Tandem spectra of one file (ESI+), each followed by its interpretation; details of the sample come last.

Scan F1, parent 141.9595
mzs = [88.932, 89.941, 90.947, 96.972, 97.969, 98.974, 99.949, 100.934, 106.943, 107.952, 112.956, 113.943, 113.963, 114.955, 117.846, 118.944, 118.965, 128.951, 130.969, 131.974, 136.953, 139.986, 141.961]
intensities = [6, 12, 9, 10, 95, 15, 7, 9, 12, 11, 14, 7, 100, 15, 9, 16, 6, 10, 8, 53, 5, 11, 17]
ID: Reads as inorganic or metal-containing ion. Observed at 7.6 min.

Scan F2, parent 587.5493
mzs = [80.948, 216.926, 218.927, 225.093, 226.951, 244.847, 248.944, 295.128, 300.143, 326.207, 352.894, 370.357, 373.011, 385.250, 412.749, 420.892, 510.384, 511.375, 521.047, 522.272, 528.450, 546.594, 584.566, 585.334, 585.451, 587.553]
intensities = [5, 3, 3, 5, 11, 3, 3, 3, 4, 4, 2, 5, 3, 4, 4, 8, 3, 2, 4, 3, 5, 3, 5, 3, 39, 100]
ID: Composition C36H72N2NaO2+; not identified further. Another ion of the same compound would help confirm this. Observed at 7.3 min.

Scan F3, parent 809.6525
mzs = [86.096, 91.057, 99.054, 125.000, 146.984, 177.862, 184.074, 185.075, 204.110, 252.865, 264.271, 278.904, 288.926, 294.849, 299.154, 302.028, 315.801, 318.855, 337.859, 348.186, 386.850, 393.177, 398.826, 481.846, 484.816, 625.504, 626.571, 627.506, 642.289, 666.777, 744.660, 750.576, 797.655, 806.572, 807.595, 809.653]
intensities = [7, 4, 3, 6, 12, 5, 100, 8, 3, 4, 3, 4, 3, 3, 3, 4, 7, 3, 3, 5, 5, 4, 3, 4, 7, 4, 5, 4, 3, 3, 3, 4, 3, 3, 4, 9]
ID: Probably SM 42:4;O2, C47H89N2O6P, as [M+H]+. Observed at 7.5 min.
Annotated peaks: 809.653 = C47H90N2O6P+ precursor | 625.504 = C36H70N2O4P+ (C11H20O2 lost) | 146.984 = C4H4O4P+ | 86.096 = C5H12N+

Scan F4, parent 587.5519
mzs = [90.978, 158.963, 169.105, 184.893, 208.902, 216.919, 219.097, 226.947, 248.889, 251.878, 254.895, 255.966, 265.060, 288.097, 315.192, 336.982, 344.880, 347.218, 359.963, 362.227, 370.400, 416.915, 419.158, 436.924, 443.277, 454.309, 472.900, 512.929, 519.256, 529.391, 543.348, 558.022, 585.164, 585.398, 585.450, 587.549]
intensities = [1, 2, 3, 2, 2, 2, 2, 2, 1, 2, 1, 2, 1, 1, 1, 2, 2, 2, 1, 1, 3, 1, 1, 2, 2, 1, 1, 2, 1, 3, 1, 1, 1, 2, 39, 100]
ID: Composition C36H72N2NaO2+; not identified further. Another ion of the same compound would help confirm this. Observed at 7.4 min.

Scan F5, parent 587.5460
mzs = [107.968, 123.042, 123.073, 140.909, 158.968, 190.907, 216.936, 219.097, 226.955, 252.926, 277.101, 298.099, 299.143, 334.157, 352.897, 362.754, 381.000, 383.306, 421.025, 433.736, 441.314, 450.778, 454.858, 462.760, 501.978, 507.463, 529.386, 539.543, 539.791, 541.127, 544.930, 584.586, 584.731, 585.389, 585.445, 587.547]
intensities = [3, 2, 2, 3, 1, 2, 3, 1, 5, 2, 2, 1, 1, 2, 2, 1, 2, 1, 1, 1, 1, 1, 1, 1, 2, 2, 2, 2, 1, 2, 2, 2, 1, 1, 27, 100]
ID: Composition C36H72N2NaO2+; not identified further. Another ion of the same compound would help confirm this. Observed at 7.4 min.

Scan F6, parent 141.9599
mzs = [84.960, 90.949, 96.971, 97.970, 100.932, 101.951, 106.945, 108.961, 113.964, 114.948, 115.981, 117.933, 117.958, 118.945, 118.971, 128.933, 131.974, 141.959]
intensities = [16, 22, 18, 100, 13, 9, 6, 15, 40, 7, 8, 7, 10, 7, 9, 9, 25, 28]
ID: Reads as inorganic or metal-containing ion. Observed at 7.6 min.

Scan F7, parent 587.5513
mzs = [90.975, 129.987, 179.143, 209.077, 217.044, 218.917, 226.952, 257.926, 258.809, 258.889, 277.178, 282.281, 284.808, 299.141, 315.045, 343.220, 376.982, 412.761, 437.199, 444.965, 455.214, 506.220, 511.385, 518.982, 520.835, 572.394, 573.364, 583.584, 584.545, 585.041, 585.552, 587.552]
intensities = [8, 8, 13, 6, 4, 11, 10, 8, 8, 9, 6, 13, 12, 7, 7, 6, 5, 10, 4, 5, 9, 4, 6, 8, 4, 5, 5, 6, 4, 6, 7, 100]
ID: Best ion formula, uncertain: C36H72N2NaO2+. Another ion of the same compound would help confirm this. Observed at 7.2 min.

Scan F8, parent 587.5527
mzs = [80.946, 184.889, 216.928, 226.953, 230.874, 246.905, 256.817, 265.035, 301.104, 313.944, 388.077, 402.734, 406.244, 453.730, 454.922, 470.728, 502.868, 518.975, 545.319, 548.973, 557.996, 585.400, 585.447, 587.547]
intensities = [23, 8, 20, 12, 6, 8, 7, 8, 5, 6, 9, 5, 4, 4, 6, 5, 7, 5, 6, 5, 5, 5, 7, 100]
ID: Best ion formula, uncertain: C36H72N2NaO2+. Another ion of the same compound would help confirm this. Observed at 7.3 min.

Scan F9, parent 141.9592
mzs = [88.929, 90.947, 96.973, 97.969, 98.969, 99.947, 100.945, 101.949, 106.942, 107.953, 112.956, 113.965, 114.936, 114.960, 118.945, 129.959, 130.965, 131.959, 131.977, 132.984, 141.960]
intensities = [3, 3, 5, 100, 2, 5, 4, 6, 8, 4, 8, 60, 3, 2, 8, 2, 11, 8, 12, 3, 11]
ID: Reads as inorganic or metal-containing ion. Observed at 7.6 min.

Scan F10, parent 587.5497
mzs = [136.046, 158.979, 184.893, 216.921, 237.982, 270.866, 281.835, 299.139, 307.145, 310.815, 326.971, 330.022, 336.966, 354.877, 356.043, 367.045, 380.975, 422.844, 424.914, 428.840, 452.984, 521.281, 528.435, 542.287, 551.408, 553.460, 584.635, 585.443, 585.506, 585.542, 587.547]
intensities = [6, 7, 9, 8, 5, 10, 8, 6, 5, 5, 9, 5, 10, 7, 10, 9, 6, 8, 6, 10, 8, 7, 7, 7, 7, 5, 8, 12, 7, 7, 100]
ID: Composition C36H72N2NaO2+; not identified further. Another ion of the same compound would help confirm this. Observed at 7.3 min.

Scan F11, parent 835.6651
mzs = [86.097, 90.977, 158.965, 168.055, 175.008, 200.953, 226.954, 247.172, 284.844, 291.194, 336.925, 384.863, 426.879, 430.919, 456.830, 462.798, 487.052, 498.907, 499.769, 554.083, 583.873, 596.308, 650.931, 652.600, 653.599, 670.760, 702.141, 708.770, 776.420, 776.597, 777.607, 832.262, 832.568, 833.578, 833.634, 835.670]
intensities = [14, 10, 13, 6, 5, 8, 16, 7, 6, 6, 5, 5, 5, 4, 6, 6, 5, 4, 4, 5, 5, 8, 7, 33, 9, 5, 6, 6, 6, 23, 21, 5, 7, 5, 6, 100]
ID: Best ion formula, uncertain: C47H93N2NaO6P+. Observed at 7.4 min.

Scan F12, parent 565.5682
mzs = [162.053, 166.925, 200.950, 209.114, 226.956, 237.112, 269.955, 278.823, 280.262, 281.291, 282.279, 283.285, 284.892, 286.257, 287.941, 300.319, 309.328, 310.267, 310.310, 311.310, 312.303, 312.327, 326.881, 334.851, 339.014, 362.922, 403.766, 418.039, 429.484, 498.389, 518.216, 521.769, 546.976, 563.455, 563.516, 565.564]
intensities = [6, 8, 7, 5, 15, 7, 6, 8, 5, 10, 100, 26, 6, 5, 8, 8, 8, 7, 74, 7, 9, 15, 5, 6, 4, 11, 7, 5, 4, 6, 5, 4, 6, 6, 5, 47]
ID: [M+H]+ of C36H72N2O2; a weak lead is N-[2-(hexadecanoylamino)ethyl]octadecanamide, CCCCCCCCCCCCCCCCCC(=O)NCCNC(=O)CCCCCCCCCCCCCCC or something close to it. This scan alone may not settle the call. Observed at 7.4 min.
Ranked candidates for C36H72N2O2 [M+H]+: 0.69 N-[2-(hexadecanoylamino)ethyl]octadecanamide, CCCCCCCCCCCCCCCCCC(=O)NCCNC(=O)CCCCCCCCCCCCCCC | 0.31 not listed
Annotated peaks: 565.564 = C36H73N2O2+ precursor | 312.327 = C20H42NO+ | 310.310 = C20H40NO+ | 309.328 = C20H41N2+ | 282.279 = C18H36NO+ | 280.262 = C18H34NO+

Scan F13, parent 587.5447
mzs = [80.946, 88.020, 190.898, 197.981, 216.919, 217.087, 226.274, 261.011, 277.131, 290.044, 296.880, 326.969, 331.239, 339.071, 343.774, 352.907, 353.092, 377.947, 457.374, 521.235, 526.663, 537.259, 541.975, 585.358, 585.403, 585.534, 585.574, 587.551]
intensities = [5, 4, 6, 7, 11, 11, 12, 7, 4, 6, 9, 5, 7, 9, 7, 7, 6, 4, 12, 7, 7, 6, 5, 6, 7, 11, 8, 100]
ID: Best ion formula, uncertain: C36H72N2NaO2+. Another ion of the same compound would help confirm this. Observed at 7.2 min.

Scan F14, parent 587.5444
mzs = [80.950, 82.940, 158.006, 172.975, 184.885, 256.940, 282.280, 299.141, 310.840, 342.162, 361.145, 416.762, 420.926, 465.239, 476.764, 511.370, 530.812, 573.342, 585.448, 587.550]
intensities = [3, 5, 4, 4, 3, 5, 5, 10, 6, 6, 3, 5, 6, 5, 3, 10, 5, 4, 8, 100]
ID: Best ion formula, uncertain: C36H72N2NaO2+. Another ion of the same compound would help confirm this. Observed at 7.3 min.

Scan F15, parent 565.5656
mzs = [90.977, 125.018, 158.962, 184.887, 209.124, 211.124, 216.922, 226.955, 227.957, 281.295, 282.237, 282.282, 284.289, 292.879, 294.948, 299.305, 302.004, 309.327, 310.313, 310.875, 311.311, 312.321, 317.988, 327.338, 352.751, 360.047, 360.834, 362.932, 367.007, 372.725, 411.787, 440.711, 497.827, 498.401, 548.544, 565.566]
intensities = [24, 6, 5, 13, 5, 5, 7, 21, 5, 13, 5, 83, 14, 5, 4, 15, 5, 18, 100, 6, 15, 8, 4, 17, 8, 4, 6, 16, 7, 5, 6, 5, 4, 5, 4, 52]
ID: Best ion formula, uncertain: C36H73N2O2+. Observed at 7.4 min.
Ranked candidates for C36H72N2O2 [M+H]+: 0.21 N-[2-(hexadecanoylamino)ethyl]octadecanamide, CCCCCCCCCCCCCCCCCC(=O)NCCNC(=O)CCCCCCCCCCCCCCC | 0.07 N-[4-(hexadecanoylamino)butyl]hexadecanamide, CCCCCCCCCCCCCCCC(=O)NCCCCNC(=O)CCCCCCCCCCCCCCC | 0.72 not listed
Annotated peaks: 565.566 = C36H73N2O2+ precursor | 327.338 = C20H43N2O+ | 310.313 = C20H40NO+ | 309.327 = C20H41N2+ | 299.305 = C18H39N2O+ | 282.282 = C18H36NO+ | 281.295 = C18H37N2+

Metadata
Organism: Homo sapiens
Mass spectrometer: maXis
Preparation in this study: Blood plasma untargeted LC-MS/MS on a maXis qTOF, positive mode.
Sample metadata: time: 030 min after dosing; clinical group: after antibiotics; method: LC-MS/MS positive mode maXis; treatment: probe drugs (omeprazole, dextromethorphan, caffeine, midazolam); material: blood plasma
Study: INN - Drug Metabolism Blood
Keywords: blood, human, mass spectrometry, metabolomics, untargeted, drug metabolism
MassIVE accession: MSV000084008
